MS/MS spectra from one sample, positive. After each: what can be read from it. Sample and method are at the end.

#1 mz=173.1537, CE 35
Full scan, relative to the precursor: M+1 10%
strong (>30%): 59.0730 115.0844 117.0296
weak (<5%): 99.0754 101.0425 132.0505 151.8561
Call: Best ion formula, uncertain: C10H21O2+. Some main peaks are unassigned, so the spectrum may be mixed. Retention time: 2176 s.

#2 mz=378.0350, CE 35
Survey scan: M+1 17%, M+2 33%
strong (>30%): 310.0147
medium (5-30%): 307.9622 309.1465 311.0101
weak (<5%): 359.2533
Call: Reads as inorganic or metal-containing ion. This scan alone may not settle the call. Confidence 0.78. Retention time: 2149 s.

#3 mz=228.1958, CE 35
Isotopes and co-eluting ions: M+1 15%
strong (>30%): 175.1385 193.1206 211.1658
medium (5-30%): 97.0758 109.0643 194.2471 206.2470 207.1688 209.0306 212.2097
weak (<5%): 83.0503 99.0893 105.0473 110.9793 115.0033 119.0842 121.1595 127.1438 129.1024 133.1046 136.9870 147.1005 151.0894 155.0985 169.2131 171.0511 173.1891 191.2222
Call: Best ion formula, uncertain: C13H26NO2+. This scan alone may not settle the call. Some main peaks are unassigned, so the spectrum may be mixed. Retention time: 2155 s.

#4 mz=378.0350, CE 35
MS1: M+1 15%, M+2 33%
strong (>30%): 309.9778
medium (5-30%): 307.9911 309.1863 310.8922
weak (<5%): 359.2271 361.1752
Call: Reads as inorganic or metal-containing ion. This scan alone may not settle the call. Confidence 0.78. Retention time: 2160 s.

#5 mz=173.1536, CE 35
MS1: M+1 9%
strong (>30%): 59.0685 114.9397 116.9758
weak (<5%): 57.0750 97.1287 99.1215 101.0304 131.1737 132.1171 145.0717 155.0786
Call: Best ion formula, uncertain: C10H21O2+. Some main peaks are unassigned, so the spectrum may be mixed. Retention time: 2174 s.

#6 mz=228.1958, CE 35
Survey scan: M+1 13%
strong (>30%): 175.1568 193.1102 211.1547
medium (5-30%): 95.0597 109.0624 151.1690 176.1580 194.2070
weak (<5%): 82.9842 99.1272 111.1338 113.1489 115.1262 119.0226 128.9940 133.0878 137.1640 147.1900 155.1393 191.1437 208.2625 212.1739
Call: Best ion formula, uncertain: C13H26NO2+. Retention time: 2151 s.

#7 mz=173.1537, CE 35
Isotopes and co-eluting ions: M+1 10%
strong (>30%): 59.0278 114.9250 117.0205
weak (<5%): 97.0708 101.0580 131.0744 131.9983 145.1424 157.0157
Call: Best ion formula, uncertain: C10H21O2+. Some main peaks are unassigned, so the spectrum may be mixed. Retention time: 2178 s.

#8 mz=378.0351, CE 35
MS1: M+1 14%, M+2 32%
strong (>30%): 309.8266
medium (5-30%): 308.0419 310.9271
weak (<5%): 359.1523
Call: Reads as inorganic or metal-containing ion. Confidence 0.80. Retention time: 2148 s.

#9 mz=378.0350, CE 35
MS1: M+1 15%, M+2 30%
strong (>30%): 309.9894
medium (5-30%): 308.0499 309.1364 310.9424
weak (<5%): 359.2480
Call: Reads as inorganic or metal-containing ion. This scan alone may not settle the call. Confidence 0.78. Retention time: 2155 s.

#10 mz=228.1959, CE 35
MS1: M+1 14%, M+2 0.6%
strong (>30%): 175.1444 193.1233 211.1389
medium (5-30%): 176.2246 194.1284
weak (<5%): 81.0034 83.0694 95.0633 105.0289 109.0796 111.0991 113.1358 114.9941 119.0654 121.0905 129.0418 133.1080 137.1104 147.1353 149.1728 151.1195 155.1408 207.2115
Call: Best ion formula, uncertain: C13H26NO2+. This scan alone may not settle the call. Some main peaks are unassigned, so the spectrum may be mixed. Retention time: 2143 s.

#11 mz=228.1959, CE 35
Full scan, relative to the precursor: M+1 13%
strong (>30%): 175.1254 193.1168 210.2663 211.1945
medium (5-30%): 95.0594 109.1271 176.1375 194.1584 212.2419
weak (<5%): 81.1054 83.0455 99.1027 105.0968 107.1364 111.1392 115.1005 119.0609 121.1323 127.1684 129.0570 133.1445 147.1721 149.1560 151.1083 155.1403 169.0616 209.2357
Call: Best ion formula, uncertain: C13H26NO2+. This scan alone may not settle the call. Some main peaks are unassigned, so the spectrum may be mixed. Retention time: 2145 s.

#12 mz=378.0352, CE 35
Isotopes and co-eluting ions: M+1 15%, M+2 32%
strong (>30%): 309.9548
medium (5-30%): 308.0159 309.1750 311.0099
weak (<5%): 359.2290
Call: Reads as inorganic or metal-containing ion. This scan alone may not settle the call. Confidence 0.78. Retention time: 2146 s.

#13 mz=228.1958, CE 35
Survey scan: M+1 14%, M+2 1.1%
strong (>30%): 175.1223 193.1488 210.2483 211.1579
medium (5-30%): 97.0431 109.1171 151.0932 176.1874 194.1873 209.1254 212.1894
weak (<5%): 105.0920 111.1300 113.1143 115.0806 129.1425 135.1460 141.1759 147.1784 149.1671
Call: Best ion formula, uncertain: C13H26NO2+. This scan alone may not settle the call. Some main peaks are unassigned, so the spectrum may be mixed. Retention time: 2149 s.

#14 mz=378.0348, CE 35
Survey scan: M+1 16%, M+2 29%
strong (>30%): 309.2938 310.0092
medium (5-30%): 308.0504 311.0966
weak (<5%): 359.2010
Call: Reads as inorganic or metal-containing ion. This scan alone may not settle the call. Confidence 0.78. Retention time: 2157 s.

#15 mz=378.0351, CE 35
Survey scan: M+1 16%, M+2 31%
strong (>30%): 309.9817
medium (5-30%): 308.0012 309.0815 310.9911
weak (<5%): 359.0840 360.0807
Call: Reads as inorganic or metal-containing ion. This scan alone may not settle the call. Confidence 0.78. Retention time: 2144 s.

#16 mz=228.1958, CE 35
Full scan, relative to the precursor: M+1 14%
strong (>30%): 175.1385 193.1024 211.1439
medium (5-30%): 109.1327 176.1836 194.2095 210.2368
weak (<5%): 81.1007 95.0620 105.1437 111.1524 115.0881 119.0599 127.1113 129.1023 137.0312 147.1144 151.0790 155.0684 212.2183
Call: Best ion formula, uncertain: C13H26NO2+. This scan alone may not settle the call. Some main peaks are unassigned, so the spectrum may be mixed. Retention time: 2147 s.

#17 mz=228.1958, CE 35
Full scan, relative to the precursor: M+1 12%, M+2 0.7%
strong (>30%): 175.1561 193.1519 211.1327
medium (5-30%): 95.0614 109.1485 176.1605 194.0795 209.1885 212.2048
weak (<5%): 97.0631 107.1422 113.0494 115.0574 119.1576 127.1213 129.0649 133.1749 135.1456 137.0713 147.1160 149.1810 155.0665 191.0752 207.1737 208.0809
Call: Best ion formula, uncertain: C13H26NO2+. Some main peaks are unassigned, so the spectrum may be mixed. Retention time: 2152 s.

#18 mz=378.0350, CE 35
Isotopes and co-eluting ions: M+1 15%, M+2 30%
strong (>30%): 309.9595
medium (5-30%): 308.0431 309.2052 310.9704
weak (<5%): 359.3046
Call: Reads as inorganic or metal-containing ion. This scan alone may not settle the call. Confidence 0.78. Retention time: 2151 s.

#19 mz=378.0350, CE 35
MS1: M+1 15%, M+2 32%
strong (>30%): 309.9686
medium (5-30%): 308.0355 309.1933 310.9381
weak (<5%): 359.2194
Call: Reads as inorganic or metal-containing ion. This scan alone may not settle the call. Confidence 0.78. Retention time: 2153 s.

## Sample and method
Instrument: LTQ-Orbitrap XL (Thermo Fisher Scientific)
Run details: a blank or control run
Title: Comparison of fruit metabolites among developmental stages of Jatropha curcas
